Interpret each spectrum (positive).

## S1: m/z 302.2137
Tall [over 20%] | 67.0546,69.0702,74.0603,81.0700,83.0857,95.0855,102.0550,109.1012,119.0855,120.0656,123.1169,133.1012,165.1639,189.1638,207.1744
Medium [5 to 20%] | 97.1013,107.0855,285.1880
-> Tentative composition C16H32NO2S+. (p = 0.81). RT 5.6 min.
Peak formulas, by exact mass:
- 285.1880 = C16H29O2S+ loss of NH3
- 207.1744 = C14H23O+ loss of C2H9NOS
- 189.1638 = C14H21+ loss of C2H11NO2S
- 165.1639 = C12H21+ loss of C4H11NO2S
- 123.1169 = C9H15+ loss of C7H17NO2S
- 119.0855 = C9H11+ loss of C7H21NO2S
- 109.1012 = C8H13+ loss of C8H19NO2S
- 107.0855 = C8H11+ loss of C8H21NO2S
- 102.0550 = C4H8NO2+
- 97.1013 = C7H13+
- 95.0855 = C7H11+
- 83.0857 = C6H11+
- 81.0700 = C6H9+
- 74.0603 = C3H8NO+
- 69.0702 = C5H9+
- 67.0546 = C5H7+

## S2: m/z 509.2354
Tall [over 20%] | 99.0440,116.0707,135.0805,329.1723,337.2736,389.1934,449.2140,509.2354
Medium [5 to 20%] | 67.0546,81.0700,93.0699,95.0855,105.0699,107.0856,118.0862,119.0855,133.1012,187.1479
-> Neutral losses: C2H4O2 to 449.2140, C6H12O6 to 329.1723. Small ions: 135.0805 C9H11O+, 119.0855 C9H11+, 118.0862 C5H12NO2+, 116.0707 C5H10NO2+, 107.0856 C8H11+, 105.0699 C8H9+, 99.0440 C5H7O2+, 95.0855 C7H11+, 93.0699 C7H9+, 81.0700 C6H9+, 67.0546 C5H7+. RT 5.6 min.

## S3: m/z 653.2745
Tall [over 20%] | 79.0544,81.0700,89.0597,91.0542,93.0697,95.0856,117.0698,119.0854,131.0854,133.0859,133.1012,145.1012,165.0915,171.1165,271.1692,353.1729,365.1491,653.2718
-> Small ions: 171.1165 C13H15+, 165.0915 C10H13O2+, 145.1012 C11H13+, 131.0854 C10H11+, 119.0854 C9H11+, 117.0698 C9H9+, 95.0856 C7H11+, 93.0697 C7H9+, 91.0542 C7H7+, 89.0597 C4H9O2+, 81.0700 C6H9+, 79.0544 C6H7+. Commonly read as 91.0542 (benzyl or tropylium), 89.0597 (polyethylene glycol unit), though other structures fit. RT 5.6 min.

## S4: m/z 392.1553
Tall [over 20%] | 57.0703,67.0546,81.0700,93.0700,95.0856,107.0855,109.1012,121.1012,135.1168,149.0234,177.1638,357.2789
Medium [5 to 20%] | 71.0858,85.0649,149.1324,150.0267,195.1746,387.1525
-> Small ions: 149.1324 C11H17+, 135.1168 C10H15+, 121.1012 C9H13+, 109.1012 C8H13+, 107.0855 C8H11+, 95.0856 C7H11+, 93.0700 C7H9+, 85.0649 C5H9O+, 81.0700 C6H9+, 71.0858 C5H11+, 67.0546 C5H7+, 57.0703 C4H9+. RT 5.6 min.

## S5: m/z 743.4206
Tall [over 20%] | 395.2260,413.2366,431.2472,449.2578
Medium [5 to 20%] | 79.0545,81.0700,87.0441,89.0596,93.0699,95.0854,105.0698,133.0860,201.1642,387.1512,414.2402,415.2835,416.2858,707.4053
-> C36H64NaO14+; most likely C18H32O7 as [2M+Na]+. No structure assigned. Another ion of the same compound would help confirm this. (p = 0.77). RT 5.6 min.
Peak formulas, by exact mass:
- 431.2472 = C18H39O11+
- 415.2835 = C24H40NaO4+
- 413.2366 = C18H37O10+
- 395.2260 = C18H35O9+
- 387.1512 = C14H27O12+
- 201.1642 = C15H21+
- 105.0698 = C8H9+
- 95.0854 = C7H11+
- 93.0699 = C7H9+
- 89.0596 = C4H9O2+
- 87.0441 = C4H7O2+
- 81.0700 = C6H9+
- 79.0545 = C6H7+

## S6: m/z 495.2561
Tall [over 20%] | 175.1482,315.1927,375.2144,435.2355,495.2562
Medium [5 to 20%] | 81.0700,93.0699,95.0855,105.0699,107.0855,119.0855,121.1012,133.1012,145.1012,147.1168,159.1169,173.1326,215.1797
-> C24H40NaO9+; most likely C24H40O9 as [M+Na]+. No structure assigned. (p = 0.79). RT 5.6 min.
Peak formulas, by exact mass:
- 495.2562 = precursor
- 435.2355 = C22H36NaO7+ loss of C2H4O2
- 375.2144 = C20H32NaO5+ loss of C4H8O4
- 315.1927 = C18H28NaO3+ loss of C6H12O6
- 215.1797 = C16H23+
- 175.1482 = C13H19+
- 173.1326 = C13H17+
- 159.1169 = C12H15+
- 147.1168 = C11H15+
- 145.1012 = C11H13+
- 121.1012 = C9H13+
- 119.0855 = C9H11+
- 107.0855 = C8H11+
- 105.0699 = C8H9+
- 95.0855 = C7H11+
- 93.0699 = C7H9+
- 81.0700 = C6H9+

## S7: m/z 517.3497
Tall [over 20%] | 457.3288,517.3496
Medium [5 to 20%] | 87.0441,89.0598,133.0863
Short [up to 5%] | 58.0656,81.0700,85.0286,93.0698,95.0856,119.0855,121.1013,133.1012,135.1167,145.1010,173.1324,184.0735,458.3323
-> Tentative composition C29H50NaO6+. (p = 0.61). RT 5.7 min.
Peak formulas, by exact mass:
- 517.3496 = precursor
- 457.3288 = C27H46NaO4+ loss of C2H4O2
- 184.0735 = C9H12O4+•
- 173.1324 = C13H17+
- 145.1010 = C11H13+
- 135.1167 = C10H15+
- 121.1013 = C9H13+
- 119.0855 = C9H11+
- 95.0856 = C7H11+
- 93.0698 = C7H9+
- 87.0441 = C4H7O2+
- 85.0286 = C4H5O2+
- 81.0700 = C6H9+

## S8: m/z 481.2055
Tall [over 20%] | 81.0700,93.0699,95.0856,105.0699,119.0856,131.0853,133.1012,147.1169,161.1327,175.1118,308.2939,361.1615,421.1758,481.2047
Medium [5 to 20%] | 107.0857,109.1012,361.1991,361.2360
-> C22H34NaO10+; most likely C22H34O10 as [M+Na]+. No structure assigned. (p = 0.74). RT 5.7 min.
Peak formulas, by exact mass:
- 481.2047 = precursor
- 361.1991 = C19H30NaO5+ loss of C3H4O5
- 361.1615 = C18H26NaO6+ loss of C4H8O4
- 175.1118 = C12H15O+
- 161.1327 = C12H17+
- 147.1169 = C11H15+
- 131.0853 = C10H11+
- 119.0856 = C9H11+
- 109.1012 = C8H13+
- 107.0857 = C8H11+
- 105.0699 = C8H9+
- 95.0856 = C7H11+
- 93.0699 = C7H9+
- 81.0700 = C6H9+

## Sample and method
Sample origin: Homo sapiens
Instrument: Q Exactive
Study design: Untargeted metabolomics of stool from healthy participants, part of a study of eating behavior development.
Sample: method: C18 RP-UHPLC, Q Exactive, positive mode; extract: ethanol-water (9:1); material: stool; clinical group: healthy
Title: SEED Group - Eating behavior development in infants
